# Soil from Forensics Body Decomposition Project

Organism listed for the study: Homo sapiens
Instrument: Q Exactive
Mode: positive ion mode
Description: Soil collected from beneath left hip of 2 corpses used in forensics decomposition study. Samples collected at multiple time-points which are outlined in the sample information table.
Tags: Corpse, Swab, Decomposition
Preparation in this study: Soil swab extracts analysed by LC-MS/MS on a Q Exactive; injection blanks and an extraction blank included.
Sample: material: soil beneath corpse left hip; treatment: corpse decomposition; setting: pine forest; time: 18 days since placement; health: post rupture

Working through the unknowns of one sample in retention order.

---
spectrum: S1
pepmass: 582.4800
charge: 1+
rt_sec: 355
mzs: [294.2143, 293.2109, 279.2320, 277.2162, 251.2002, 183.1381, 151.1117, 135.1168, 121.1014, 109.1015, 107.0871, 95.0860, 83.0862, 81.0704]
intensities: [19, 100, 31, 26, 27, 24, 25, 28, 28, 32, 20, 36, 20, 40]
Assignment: Low-mass fragments fit 151.1117 C10H15O+, 109.1015 C8H13+, 95.0860 C7H11+, 83.0862 C6H11+, 81.0704 C6H9+. No confident formula. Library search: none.

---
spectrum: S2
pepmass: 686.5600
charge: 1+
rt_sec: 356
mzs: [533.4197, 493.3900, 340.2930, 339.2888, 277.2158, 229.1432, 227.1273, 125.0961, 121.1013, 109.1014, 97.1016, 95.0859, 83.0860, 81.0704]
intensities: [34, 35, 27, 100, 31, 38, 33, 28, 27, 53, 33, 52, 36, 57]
label: [null, null, null, "C21H39O3+", "C18H29O2+", "C12H21O4+", "C12H19O4+", null, null, "C8H13+", "C7H13+", "C7H11+", "C6H11+", "C6H9+"]
Assignment: Tentative composition C39H76NO8+.

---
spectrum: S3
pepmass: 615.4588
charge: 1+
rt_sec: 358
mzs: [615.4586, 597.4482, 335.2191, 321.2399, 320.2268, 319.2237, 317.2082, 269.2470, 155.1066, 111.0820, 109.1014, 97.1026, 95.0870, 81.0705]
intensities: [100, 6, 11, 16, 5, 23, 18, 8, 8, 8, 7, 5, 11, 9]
label: ["C36H64NaO6+ precursor", "C36H62NaO5+ (H2O lost)", "C18H32NaO4+", "C18H34NaO3+", null, "C18H32NaO3+", "C18H30NaO3+", "C17H33O2+", "C9H15O2+", null, "C8H13+", null, null, "C6H9+"]
Assignment: Tentative composition C36H64NaO6+.

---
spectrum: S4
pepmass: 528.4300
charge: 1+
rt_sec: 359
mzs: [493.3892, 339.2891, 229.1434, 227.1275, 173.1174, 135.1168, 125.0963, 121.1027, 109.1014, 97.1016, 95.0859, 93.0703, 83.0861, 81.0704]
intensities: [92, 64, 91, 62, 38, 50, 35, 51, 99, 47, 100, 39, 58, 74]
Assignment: Low-mass fragments fit 173.1174 C9H17O3+, 109.1014 C8H13+, 97.1016 C7H13+, 95.0859 C7H11+, 93.0703 C7H9+, 83.0861 C6H11+, 81.0704 C6H9+. No confident formula. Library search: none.

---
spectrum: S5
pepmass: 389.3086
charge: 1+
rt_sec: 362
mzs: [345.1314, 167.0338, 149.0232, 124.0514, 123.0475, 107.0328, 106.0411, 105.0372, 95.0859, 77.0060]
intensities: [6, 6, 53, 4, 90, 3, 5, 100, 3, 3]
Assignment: Ranked ion formulas (unconfirmed): C22H45O3S+ (score 0.44, explains 69%). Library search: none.

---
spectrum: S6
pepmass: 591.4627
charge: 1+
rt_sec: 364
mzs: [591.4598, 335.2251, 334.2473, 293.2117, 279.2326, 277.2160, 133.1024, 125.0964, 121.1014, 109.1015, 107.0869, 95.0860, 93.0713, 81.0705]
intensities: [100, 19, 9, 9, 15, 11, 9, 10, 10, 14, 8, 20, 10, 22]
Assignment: Low-mass fragments fit 109.1015 C8H13+, 95.0860 C7H11+, 81.0705 C6H9+. No confident formula. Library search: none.

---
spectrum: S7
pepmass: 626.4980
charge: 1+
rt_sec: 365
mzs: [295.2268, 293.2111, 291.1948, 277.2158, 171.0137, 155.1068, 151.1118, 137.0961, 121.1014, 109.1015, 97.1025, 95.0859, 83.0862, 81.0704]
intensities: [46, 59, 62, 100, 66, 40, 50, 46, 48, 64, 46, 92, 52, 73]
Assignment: Ranked ion formulas (unconfirmed): C36H68NO7+ (score 0.69, explains 90%). Under C36H68NO7+: assigned ions: 295.2268 C18H31O3+, 293.2111 C18H29O3+, 291.1948 C18H27O3+, 277.2158 C18H29O2+, 155.1068 C9H15O2+, 151.1118 C10H15O+, 137.0961 C9H13O+, 109.1015 C8H13+, 95.0859 C7H11+, 83.0862 C6H11+, 81.0704 C6H9+. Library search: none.

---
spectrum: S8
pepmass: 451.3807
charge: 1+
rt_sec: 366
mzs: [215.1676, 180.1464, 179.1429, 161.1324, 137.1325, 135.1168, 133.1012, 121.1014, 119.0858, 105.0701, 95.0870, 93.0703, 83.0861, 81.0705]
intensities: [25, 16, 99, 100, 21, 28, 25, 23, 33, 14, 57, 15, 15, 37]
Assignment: Low-mass fragments fit 161.1324 C12H17+, 137.1325 C10H17+, 119.0858 C9H11+, 105.0701 C8H9+, 93.0703 C7H9+, 83.0861 C6H11+, 81.0705 C6H9+. No confident formula. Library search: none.

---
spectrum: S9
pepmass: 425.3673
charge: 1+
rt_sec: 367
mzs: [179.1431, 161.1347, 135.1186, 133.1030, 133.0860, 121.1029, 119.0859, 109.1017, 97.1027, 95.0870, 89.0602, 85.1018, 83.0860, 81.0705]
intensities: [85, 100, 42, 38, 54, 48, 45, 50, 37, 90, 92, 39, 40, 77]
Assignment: Low-mass fragments fit 119.0859 C9H11+, 109.1017 C8H13+, 89.0602 C4H9O2+, 85.1018 C6H13+, 83.0860 C6H11+, 81.0705 C6H9+. Often a marker: 89.0602 (polyethylene glycol unit); isomers are possible. No confident formula. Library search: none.

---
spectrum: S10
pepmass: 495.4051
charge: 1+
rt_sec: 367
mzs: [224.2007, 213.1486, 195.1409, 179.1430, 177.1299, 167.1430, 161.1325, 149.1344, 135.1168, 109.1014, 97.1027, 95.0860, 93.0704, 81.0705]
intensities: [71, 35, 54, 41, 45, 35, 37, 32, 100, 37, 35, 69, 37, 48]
label: [null, "C12H21O3+", null, "C12H19O+", null, "C11H19O+", "C12H17+", null, null, "C8H13+", null, "C7H11+", "C7H9+", "C6H9+"]
Assignment: Tentative composition C30H55O5+.

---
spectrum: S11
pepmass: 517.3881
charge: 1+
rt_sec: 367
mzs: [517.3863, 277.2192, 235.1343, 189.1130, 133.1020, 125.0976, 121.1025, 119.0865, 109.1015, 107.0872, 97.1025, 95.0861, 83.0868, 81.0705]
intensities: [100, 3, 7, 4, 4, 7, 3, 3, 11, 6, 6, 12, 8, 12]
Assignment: Low-mass fragments fit 109.1015 C8H13+, 95.0861 C7H11+, 81.0705 C6H9+. No confident formula. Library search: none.

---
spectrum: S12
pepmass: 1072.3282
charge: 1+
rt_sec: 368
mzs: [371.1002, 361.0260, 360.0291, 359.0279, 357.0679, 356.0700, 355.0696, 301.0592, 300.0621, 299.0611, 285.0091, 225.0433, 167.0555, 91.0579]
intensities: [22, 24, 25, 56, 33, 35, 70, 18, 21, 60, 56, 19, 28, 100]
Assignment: Likely siloxane background ion.

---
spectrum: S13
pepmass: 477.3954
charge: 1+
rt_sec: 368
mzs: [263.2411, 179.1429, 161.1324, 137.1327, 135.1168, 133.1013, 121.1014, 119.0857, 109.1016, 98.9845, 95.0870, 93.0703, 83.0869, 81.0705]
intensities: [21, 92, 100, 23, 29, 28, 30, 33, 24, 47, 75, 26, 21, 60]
label: [null, "C12H19O+", "C12H17+", "C10H17+", null, null, null, "C9H11+", "C8H13+", null, null, "C7H9+", null, "C6H9+"]
Assignment: Tentative composition C30H53O4+.
Possible structures for C30H52O4 [M+H]+ (probability): 0.10 Protopanaxatriol, CC(C)=CCCC(C)(O)C1CCC2(C)C1C(O)CC1C3(C)CCC(O)C(C)(C)C3C(O)CC12C; 0.06 Panaxatriol, CC1(C)CCCC(C)(C2CCC3(C)C2C(O)CC2C4(C)CCC(O)C(C)(C)C4C(O)CC23C)O1; 0.84 other

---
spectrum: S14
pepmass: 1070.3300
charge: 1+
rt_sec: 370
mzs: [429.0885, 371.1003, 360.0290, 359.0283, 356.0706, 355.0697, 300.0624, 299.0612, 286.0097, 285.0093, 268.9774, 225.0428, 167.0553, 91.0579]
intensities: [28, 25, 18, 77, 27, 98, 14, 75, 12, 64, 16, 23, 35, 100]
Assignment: Likely siloxane background ion.

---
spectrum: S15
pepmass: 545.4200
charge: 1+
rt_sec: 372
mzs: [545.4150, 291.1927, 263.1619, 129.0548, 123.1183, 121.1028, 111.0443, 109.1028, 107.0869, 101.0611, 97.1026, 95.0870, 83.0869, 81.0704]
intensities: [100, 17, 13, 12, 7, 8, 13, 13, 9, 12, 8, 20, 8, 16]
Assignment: Low-mass fragments fit 129.0548 C6H9O3+, 111.0443 C6H7O2+, 81.0704 C6H9+. No confident formula. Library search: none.
